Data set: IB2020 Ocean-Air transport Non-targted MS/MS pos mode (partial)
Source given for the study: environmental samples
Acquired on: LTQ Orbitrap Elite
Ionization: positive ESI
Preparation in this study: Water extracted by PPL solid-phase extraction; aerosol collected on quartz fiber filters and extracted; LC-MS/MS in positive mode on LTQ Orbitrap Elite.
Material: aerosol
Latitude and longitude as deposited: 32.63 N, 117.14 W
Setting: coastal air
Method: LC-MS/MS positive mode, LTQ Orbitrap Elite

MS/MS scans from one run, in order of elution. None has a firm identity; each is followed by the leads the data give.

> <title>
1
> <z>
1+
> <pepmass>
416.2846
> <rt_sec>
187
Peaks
87.0435:3
89.0593:69 (C4H9O2+)
107.0700:5 (C4H11O3+)
131.0694:2
133.0857:100 (C6H13O3+)
151.0961:2
177.1119:32 (C8H17O4+)
221.1377:4
239.1493:3
283.1743:5 (C12H27O7+ (C6H15NO2 lost))
327.2004:6 (C14H31O8+ (C4H11NO lost))
371.2270:21 (C16H35O9+ (C2H7N lost))
$$$$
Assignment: Likely formula C18H38O9 ([M+NH4]+, ion C18H42NO9+). Estimated probability 0.84.
Chance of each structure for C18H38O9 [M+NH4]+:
- 3,6,9,12,15,18,21,24-octaoxahexacosan-1-ol, CCOCCOCCOCCOCCOCCOCCOCCOCCO (0.41)
- not listed (0.59)

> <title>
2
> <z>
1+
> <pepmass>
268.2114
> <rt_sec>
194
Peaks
73.0644:13 (C4H9O+ (C8H21NO4 lost))
87.0437:16 (C4H7O2+ (C8H23NO3 lost))
89.0594:38 (C4H9O2+ (C8H21NO3 lost))
117.0907:47 (C6H13O2+ (C6H17NO3 lost))
131.0702:18 (C6H11O3+ (C6H19NO2 lost))
133.0856:39 (C6H13O3+ (C6H17NO2 lost))
161.1168:9
175.0957:10
177.1120:10
184.1337:7
195.0921:7
210.0816:9
223.1537:100 (C10H23O5+ (C2H7N lost))
250.1789:10
$$$$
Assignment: Likely formula C12H26O5 ([M+NH4]+, ion C12H30NO5+). Likely class: Organooxygen compounds. Estimated probability 0.90.
Chance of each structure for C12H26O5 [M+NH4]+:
- 3,6,9,12,15-Pentaoxaheptadecane, CCOCCOCCOCCOCCOCC (0.10)
- not listed (0.90)

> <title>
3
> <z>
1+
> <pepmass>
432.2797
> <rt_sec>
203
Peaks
87.0437:4 (C4H7O2+)
89.0593:81 (C4H9O2+ (*CCOCCO))
107.0699:7 (C4H11O3+ (*OCCOCCO))
131.0699:3
133.0856:100 (C6H13O3+ (*CCOCCOCCO))
177.1118:25 (C8H17O4+ (*CCOCCOCCOCCO))
221.1375:2
415.2530:5 (C18H39O10+ (NH3 lost))
$$$$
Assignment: Likely Nonaethylene glycol, OCCOCCOCCOCCOCCOCCOCCOCCOCCO (C18H38O10, [M+NH4]+). Estimated probability 0.88.
Chance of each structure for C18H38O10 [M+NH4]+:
- Nonaethylene glycol, OCCOCCOCCOCCOCCOCCOCCOCCOCCO (0.88)
- not listed (0.12)

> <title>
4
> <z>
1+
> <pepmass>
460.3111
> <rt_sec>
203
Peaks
87.0437:4
89.0592:72 (C4H9O2+)
107.0699:6 (C4H11O3+)
131.0697:3
133.0855:100 (C6H13O3+)
151.0961:2
177.1116:27 (C8H17O4+)
221.1378:4
239.1476:2
283.1749:3
371.2270:3
415.2525:9 (C18H39O10+ (C2H7N lost))
$$$$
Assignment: [M+NH4]+ of C20H42O10; best candidate, uncertain: PEG-10EO, CCOCCOCCOCCOCCOCCOCCOCCOCCOCCO. Likely class: Organooxygen compounds. Estimated probability 0.54.
Chance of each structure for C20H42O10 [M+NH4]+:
- PEG-10EO, CCOCCOCCOCCOCCOCCOCCOCCOCCOCCO (0.54)
- not listed (0.46)

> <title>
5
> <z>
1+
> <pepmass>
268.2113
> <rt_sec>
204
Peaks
103.0748:100 (C5H11O2+ (C7H19NO3 lost))
110.0956:13
137.0587:11
147.1014:36 (C7H15O3+ (C5H15NO2 lost))
148.0867:27
184.1319:18 (C10H18NO2+ (C2H12O3 lost))
194.1885:11
223.0947:18
223.1541:24 (C10H23O5+ (C2H7N lost))
236.0702:11
250.1082:15
250.1358:24
250.1801:16
268.2122:52 (C12H30NO5+ (precursor))
$$$$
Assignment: Likely formula C12H26O5 ([M+NH4]+, ion C12H30NO5+). Likely class: Organooxygen compounds. A better scan would help confirm this. Estimated probability 0.85.

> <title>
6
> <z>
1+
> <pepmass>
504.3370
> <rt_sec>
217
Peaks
87.0436:6 (C4H7O2+)
89.0592:83 (C4H9O2+)
107.0697:7 (C4H11O3+)
131.0699:4 (C6H11O3+)
133.0855:100 (C6H13O3+)
151.0963:2
175.0965:2
177.1116:26 (C8H17O4+)
221.1374:2
283.1764:2
459.2816:4
$$$$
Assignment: [M+NH4]+ of C22H46O11; best candidate, uncertain: CCOCCOCCOCCOCCOCCOCCOCCOCCOCCOCCO. Estimated probability 0.64.
Chance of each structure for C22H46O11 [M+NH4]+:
- CCOCCOCCOCCOCCOCCOCCOCCOCCOCCOCCO (0.64)
- OCCOCCOCCOCCOCCCCOCCOCCOCCOCCOCCO (0.03)
- not listed (0.33)

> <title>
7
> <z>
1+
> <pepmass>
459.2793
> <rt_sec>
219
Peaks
87.0436:8 (C4H7O2+)
89.0592:100 (C4H9O2+ (*CCOCCO))
107.0698:8 (C4H11O3+ (*OCCOCCO))
131.0698:3
133.0855:80 (C6H13O3+ (*CCOCCOCCO))
177.1117:13 (C8H17O4+ (*CCOCCOCCOCCO))
$$$$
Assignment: Likely decaethylene glycol, OCCOCCOCCOCCOCCOCCOCCOCCOCCOCCO (C20H42O11, [M+H]+). Estimated probability 0.70.
Chance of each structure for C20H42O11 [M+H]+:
- decaethylene glycol, OCCOCCOCCOCCOCCOCCOCCOCCOCCOCCO (0.70)
- not listed (0.30)

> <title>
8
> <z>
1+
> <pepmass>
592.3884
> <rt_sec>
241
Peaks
87.0437:10 (C4H7O2+)
89.0592:98 (C4H9O2+)
107.0701:7 (C4H11O3+)
131.0697:6 (C6H11O3+)
133.0855:100 (C6H13O3+)
175.0963:3
177.1116:24 (C8H17O4+)
182.1890:3
$$$$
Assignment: Likely formula C26H54O13 ([M+NH4]+, ion C26H58NO13+). Likely class: Organooxygen compounds. Estimated probability 0.77.
Chance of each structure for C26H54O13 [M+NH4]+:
- CCOCCOCCOCCOCCOCCOCCOCCOCCOCCOCCOCCOCCO (0.43)
- OCCOCCOCCOCCOCCOCCCCOCCOCCOCCOCCOCCOCCO (0.05)
- not listed (0.52)

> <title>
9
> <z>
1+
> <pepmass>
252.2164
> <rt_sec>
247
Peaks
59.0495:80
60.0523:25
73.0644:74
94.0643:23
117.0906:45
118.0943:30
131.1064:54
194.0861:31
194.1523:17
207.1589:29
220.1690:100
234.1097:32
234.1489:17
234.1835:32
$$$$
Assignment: Best ion formula, uncertain: C12H30NO4+.

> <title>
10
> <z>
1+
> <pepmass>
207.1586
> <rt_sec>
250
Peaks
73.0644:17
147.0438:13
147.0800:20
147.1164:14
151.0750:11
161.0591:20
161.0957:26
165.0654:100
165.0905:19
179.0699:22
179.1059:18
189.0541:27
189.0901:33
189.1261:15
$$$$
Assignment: Ion formula C10H23O4+; adduct and structure open. A better scan would help confirm this.

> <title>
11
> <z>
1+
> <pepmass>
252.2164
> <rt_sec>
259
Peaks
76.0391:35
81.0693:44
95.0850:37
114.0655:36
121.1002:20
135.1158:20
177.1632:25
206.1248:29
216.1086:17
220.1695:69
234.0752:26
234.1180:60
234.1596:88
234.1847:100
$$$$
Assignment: Best ion formula, uncertain: C12H30NO4+. A better scan would help confirm this.

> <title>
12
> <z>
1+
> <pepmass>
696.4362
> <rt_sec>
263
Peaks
87.0436:17 (C4H7O2+)
89.0592:100 (C4H9O2+ (*CCOCCO))
107.0698:8 (C4H11O3+ (*OCCOCCO))
117.0903:2
131.0699:7 (C6H11O3+)
133.0855:92 (C6H13O3+ (*CCOCCOCCO))
175.0958:3
177.1117:19 (C8H17O4+ (*CCOCCOCCOCCO))
221.1389:2
$$$$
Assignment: Likely HO-PEG15-OH, OCCOCCOCCOCCOCCOCCOCCOCCOCCOCCOCCOCCOCCOCCOCCO (C30H62O16, [M+NH4]+). Likely class: Organooxygen compounds. Estimated probability 0.89.
Chance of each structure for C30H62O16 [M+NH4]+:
- HO-PEG15-OH, OCCOCCOCCOCCOCCOCCOCCOCCOCCOCCOCCOCCOCCOCCOCCO (0.89)
- not listed (0.11)

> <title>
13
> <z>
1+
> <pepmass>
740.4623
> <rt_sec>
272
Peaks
87.0437:19 (C4H7O2+)
89.0593:100 (C4H9O2+ (*CCOCCO))
107.0699:9 (C4H11O3+ (*OCCOCCO))
117.0907:4
131.0700:6 (C6H11O3+)
133.0856:90 (C6H13O3+ (*CCOCCOCCO))
151.0960:2
175.0962:3
177.1117:17 (C8H17O4+ (*CCOCCOCCOCCO))
$$$$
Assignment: Likely HO-PEG16-OH, OCCOCCOCCOCCOCCOCCOCCOCCOCCOCCOCCOCCOCCOCCOCCOCCO (C32H66O17, [M+NH4]+). Likely class: Organooxygen compounds. Estimated probability 0.84.
Chance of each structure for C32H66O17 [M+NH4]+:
- HO-PEG16-OH, OCCOCCOCCOCCOCCOCCOCCOCCOCCOCCOCCOCCOCCOCCOCCOCCO (0.84)
- not listed (0.16)

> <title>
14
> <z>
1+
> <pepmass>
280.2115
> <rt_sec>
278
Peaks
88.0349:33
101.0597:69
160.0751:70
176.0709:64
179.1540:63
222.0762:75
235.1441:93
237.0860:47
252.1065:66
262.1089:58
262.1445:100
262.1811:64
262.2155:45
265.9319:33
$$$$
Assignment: Best ion formula, uncertain: C13H30NO5+. This spectrum alone may not be enough to confirm it.

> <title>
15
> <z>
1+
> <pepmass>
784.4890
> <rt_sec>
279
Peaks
87.0436:20 (C4H7O2+)
89.0593:100 (C4H9O2+ (*CCOCCO))
107.0700:8 (C4H11O3+ (*OCCOCCO))
117.0905:3
131.0699:7 (C6H11O3+)
133.0856:80 (C6H13O3+ (*CCOCCOCCO))
175.0962:3
177.1118:16 (C8H17O4+ (*CCOCCOCCOCCO))
$$$$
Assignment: Likely HO-PEG17-OH, OCCOCCOCCOCCOCCOCCOCCOCCOCCOCCOCCOCCOCCOCCOCCOCCOCCO (C34H70O18, [M+NH4]+). Likely class: Organooxygen compounds. Estimated probability 0.87.
Chance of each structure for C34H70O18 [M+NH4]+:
- HO-PEG17-OH, OCCOCCOCCOCCOCCOCCOCCOCCOCCOCCOCCOCCOCCOCCOCCOCCOCCO (0.87)
- not listed (0.13)

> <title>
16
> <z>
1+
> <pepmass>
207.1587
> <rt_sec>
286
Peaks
55.0548:3
57.0704:6 (C4H9+ (C6H14O4 lost))
83.0852:7 (C6H11+ (C4H12O4 lost))
89.0593:100 (C4H9O2+ (C6H14O2 lost))
101.0957:17 (C6H13O+ (C4H10O3 lost))
107.0699:11 (C4H11O3+ (C6H12O lost))
133.0857:25 (C6H13O3+ (C4H10O lost))
145.1220:6 (C8H17O2+ (C2H6O2 lost))
149.0955:3
151.0962:21 (C6H15O4+ (C4H8 lost))
161.0961:3
165.0907:3
189.0908:3
189.1266:4
$$$$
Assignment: [M+H]+ of C10H22O4; best candidate, uncertain: Triethylene glycol monobutyl ether, CCCCOCCOCCOCCO. Likely class: Organooxygen compounds. Estimated probability 0.64.
Chance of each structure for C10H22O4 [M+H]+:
- Triethylene glycol monobutyl ether, CCCCOCCOCCOCCO (0.64)
- not listed (0.36)

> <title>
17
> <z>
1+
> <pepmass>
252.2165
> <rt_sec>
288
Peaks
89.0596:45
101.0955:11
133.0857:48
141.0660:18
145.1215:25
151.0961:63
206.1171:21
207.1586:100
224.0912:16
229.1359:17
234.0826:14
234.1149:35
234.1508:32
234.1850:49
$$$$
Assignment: Likely formula C12H26O4 ([M+NH4]+, ion C12H30NO4+).

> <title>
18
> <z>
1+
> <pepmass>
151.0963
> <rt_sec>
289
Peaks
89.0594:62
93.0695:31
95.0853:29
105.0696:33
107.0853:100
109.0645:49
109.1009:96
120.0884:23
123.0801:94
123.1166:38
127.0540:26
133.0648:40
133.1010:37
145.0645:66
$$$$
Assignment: Ion formula C6H15O4+; adduct and structure open. A better scan would help confirm this.

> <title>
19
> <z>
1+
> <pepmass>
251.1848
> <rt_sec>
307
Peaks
83.0852:5 (C6H11+ (C6H16O5 lost))
89.0593:100 (C4H9O2+ (C8H18O3 lost))
101.0956:14 (C6H13O+ (C6H14O4 lost))
107.0699:11 (C4H11O3+ (C8H16O2 lost))
133.0856:43 (C6H13O3+ (C6H14O2 lost))
145.1219:14 (C8H17O2+ (C4H10O3 lost))
151.0961:6 (C6H15O4+ (C6H12O lost))
177.1122:6 (C8H17O4+ (C4H10O lost))
191.1040:31
195.1225:12 (C8H19O5+ (C4H8 lost))
205.1217:4
233.1173:5
233.1521:5
251.1843:6 (C12H27O5+ (precursor))
$$$$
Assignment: Tentatively Tetraethyleneglycol monobutyl ether, CCCCOCCOCCOCCOCCO or a related isomer (C12H26O5, [M+H]+). Likely class: Organooxygen compounds. Estimated probability 0.59.
Chance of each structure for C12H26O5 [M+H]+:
- Tetraethyleneglycol monobutyl ether, CCCCOCCOCCOCCOCCO (0.35)
- not listed (0.65)

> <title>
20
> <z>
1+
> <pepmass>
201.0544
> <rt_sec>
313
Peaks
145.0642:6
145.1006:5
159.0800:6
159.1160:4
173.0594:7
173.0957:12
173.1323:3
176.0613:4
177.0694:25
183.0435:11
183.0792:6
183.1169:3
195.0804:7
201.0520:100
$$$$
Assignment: Mass differences fit H2O to 183.0435, CO to 173.0594. No confident formula. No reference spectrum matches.

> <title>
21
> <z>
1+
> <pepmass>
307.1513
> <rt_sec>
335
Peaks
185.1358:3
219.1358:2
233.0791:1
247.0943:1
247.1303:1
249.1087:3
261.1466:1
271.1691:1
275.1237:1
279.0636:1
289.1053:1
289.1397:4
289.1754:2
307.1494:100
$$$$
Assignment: Mass differences fit H2O to 289.1397, CH2O2 to 261.1466, C2H4O2 to 247.1303. No confident formula. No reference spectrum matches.

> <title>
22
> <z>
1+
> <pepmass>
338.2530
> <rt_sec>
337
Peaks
71.0412:5
101.0592:100 (C5H9O2+)
151.0752:5 (C9H11O2+ (C7H25NO4 lost))
154.1223:13 (C9H16NO+ (C7H20O5 lost))
166.8729:5
187.0071:5
205.9638:5
211.1321:6
214.0619:11
268.9066:5
278.1436:8
320.1895:7
320.2227:15
333.1913:5
$$$$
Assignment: Best ion formula, uncertain: C16H36NO6+. Another ion of the same compound would help confirm this. Estimated probability 0.77.

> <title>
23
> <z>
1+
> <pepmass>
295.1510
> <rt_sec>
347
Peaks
123.0414:9 (C5H8NaO2+ (C9H16O3 lost))
163.0729:2 (C8H12NaO2+ (C6H12O3 lost))
177.0888:2 (C9H14NaO2+ (C5H10O3 lost))
179.1040:12 (C9H16NaO2+ (C5H8O3 lost))
207.1357:2 (C11H20NaO2+ (C3H4O3 lost))
221.0436:2
221.1150:3 (C11H18NaO3+ (C3H6O2 lost))
223.0935:6 (C10H16NaO4+ (C4H8O lost))
235.1299:4 (C12H20NaO3+ (C2H4O2 lost))
249.1463:2 (C13H22NaO3+ (CH2O2 lost))
263.1260:2
267.0996:2
277.1407:8 (C14H22NaO4+ (H2O lost))
295.1516:100 (C14H24NaO5+ (precursor))
$$$$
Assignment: Best ion formula, uncertain: C14H24NaO5+. Estimated probability 0.68.

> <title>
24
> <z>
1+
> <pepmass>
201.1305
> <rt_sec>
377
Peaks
77.0052:2 (C2H5OS+ (C9H16 lost))
81.0693:1 (C6H9+ (C5H12OS lost))
95.0851:2 (C7H11+ (C4H10OS lost))
109.1007:1 (C8H13+ (C3H8OS lost))
125.1321:2 (C9H17+ (C2H4OS lost))
145.1009:1
151.1478:5 (C11H19+ (H2OS lost))
159.0801:1
159.1165:1
173.0956:1
177.0695:2
195.0806:1
201.1300:100 (C11H21OS+ (precursor))
$$$$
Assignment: Best ion formula, uncertain: C11H21OS+. This spectrum alone may not be enough to confirm it. Estimated probability 0.79.

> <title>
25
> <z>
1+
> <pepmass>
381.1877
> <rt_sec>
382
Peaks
177.0891:3
179.1046:3 (C9H16NaO2+)
193.0831:4 (C9H14NaO3+ (C9H16O4 lost))
195.1003:4 (C11H15O3+ (C7H15NaO4 lost))
209.0782:6 (C9H14NaO4+ (C9H16O3 lost))
223.0930:5 (C10H16NaO4+ (C8H14O3 lost))
237.1087:4 (C11H18NaO4+ (C7H12O3 lost))
251.0896:3
265.1030:3 (C12H18NaO5+ (C6H12O2 lost))
279.1205:4
321.1671:6 (C16H26NaO5+ (C2H4O2 lost))
363.1784:5
363.2153:3
381.1879:100 (C18H30NaO7+ (precursor))
$$$$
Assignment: Likely formula C18H30O7 ([M+Na]+, ion C18H30NaO7+). A better scan would help confirm this. Estimated probability 0.92.

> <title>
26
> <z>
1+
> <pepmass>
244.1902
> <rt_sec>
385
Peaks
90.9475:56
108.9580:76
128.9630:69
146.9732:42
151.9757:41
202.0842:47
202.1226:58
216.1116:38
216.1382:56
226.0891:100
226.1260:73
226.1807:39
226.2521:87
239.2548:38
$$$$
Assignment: Best ion formula, uncertain: C13H26NO3+.

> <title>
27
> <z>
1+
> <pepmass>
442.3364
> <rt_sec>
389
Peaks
59.0466:10
59.0496:57 (C3H7O+)
63.9995:3
87.0442:4 (C4H7O2+)
101.0955:3
117.0906:100 (C6H13O2+)
136.0865:3
175.1323:29 (C9H19O3+)
187.0936:9
229.1421:6 (C12H21O4+)
233.1749:11 (C12H25O4+)
261.2023:3
309.1287:7
338.0999:3
$$$$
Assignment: [M+NH4]+ of C21H44O8; probably PPG (7), CC(O)COC(C)COC(C)COC(C)COC(C)COC(C)COC(C)CO or a near isomer. Likely class: Organooxygen compounds. Estimated probability 0.89.
Chance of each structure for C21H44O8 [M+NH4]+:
- PPG (7), CC(O)COC(C)COC(C)COC(C)COC(C)COC(C)COC(C)CO (0.49)
- CC(O)COCC(C)OCC(C)OCC(C)OCC(C)OCC(C)OCC(C)O (0.06)
- not listed (0.45)

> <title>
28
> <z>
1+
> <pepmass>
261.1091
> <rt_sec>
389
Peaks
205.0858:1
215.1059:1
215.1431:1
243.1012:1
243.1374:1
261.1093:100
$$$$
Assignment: Best ion formula, uncertain: C13H18NaO4+. A better scan would help confirm this.

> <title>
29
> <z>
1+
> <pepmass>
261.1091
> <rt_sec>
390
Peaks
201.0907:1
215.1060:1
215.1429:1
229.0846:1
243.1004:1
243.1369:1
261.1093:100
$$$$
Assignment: Best ion formula, uncertain: C13H18NaO4+. A better scan would help confirm this.
